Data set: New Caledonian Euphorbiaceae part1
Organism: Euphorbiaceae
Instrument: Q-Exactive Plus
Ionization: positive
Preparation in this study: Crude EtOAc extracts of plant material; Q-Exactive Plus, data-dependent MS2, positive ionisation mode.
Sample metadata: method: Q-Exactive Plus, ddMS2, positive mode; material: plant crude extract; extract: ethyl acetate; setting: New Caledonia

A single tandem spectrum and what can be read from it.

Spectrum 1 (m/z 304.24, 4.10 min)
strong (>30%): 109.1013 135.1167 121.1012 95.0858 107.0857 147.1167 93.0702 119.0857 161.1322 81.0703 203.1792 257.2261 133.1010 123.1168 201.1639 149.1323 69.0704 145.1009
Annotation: Fragments with one fitting formula: 161.1322 C12H17+, 149.1323 C11H17+, 147.1167 C11H15+, 123.1168 C9H15+, 119.0857 C9H11+, 109.1013 C8H13+, 107.0857 C8H11+, 95.0858 C7H11+, 93.0702 C7H9+, 81.0703 C6H9+, 69.0704 C5H9+. Formula: undetermined. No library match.
